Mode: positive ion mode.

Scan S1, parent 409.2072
m/z 409.2081 (I 100)(precursor) m/z 348.1735 (I 9) m/z 277.0948 (I 11)(C14H15NO5+•) m/z 249.1601 (I 37)(C14H21N2O2+) m/z 237.1253 (I 9) m/z 196.8087 (I 6) m/z 171.1373 (I 23)(C10H19O2+) m/z 166.0864 (I 7)(C9H12NO2+) m/z 155.1179 (I 7)(C8H15N2O+) m/z 138.0553 (I 11)(C7H8NO2+) m/z 136.0758 (I 94)(C8H10NO+) m/z 130.1518 (I 7) m/z 129.1020 (I 11)(C6H13N2O+) m/z 126.0551 (I 8)(C6H8NO2+) m/z 120.0810 (I 40)(C8H10N+) m/z 104.0523 (I 7) m/z 95.0856 (I 7)(C7H11+) m/z 86.0965 (I 83)(C5H12N+) m/z 84.0810 (I 13)(C5H10N+) m/z 72.0812 (I 10)(C4H10N+) m/z 70.0655 (I 25)(C4H8N+)
Which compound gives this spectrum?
Likely formula C19H28N4O6 ([M+H]+, ion C19H29N4O6+). A better scan would help confirm this. (p = 0.75). RT 1.8 min.
Structure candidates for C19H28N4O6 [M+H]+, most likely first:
Asn-Ile-Tyr, CCC(C)C(NC(=O)C(N)CC(N)=O)C(=O)NC(Cc1ccc(O)cc1)C(=O)O (13%)
Asn-Leu-Tyr, CC(C)CC(NC(=O)C(N)CC(N)=O)C(=O)NC(Cc1ccc(O)cc1)C(=O)O (3%)
Ile-Asn-Tyr, CCC(C)C(N)C(=O)NC(CC(N)=O)C(=O)NC(Cc1ccc(O)cc1)C(=O)O (3%)
none of these (81%)

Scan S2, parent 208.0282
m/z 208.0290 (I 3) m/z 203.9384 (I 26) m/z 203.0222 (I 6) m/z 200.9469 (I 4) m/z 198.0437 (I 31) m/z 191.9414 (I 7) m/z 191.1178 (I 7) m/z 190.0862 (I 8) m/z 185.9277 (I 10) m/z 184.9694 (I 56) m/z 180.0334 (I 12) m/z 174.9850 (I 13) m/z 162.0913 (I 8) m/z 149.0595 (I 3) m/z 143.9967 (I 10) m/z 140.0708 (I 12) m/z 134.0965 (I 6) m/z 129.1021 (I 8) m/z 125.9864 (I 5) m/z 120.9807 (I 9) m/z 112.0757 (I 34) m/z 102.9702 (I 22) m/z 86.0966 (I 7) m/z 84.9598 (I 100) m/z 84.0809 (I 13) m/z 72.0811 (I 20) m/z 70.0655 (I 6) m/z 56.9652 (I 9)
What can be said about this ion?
Neutral losses: CO to 180.0334. Fragments with one fitting formula: 112.0757 C6H10NO+, 84.0809 C5H10N+, 72.0811 C4H10N+, 70.0655 C4H8N+. No confident formula. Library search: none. RT 1.9 min.

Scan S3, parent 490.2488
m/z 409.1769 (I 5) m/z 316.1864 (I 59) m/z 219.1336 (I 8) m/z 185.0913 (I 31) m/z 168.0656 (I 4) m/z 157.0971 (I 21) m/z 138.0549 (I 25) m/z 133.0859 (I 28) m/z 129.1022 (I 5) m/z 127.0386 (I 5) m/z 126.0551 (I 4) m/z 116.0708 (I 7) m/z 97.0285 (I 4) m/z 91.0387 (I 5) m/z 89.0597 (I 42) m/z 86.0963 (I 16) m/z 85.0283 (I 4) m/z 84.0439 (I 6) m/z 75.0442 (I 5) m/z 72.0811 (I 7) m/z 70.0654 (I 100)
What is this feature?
Fragments with one fitting formula: 157.0971 C7H13N2O2+, 138.0549 C7H8NO2+, 129.1022 C6H13N2O+, 116.0708 C5H10NO2+, 91.0387 C3H7O3+, 89.0597 C4H9O2+, 86.0963 C5H12N+, 84.0439 C4H6NO+, 72.0811 C4H10N+, 70.0654 C4H8N+. Commonly read as 89.0597 (polyethylene glycol unit), 86.0963 (leucine or isoleucine immonium), 70.0654 (proline immonium), though other structures fit. No confident formula. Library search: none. RT 1.9 min.

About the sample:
Organism: Homo sapiens
Acquired on: Q Exactive
Study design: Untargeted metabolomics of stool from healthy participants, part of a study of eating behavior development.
Material: stool
Clinical group: healthy
Extract: ethanol-water (9:1)
Method: C18 RP-UHPLC, Q Exactive, positive mode
Project: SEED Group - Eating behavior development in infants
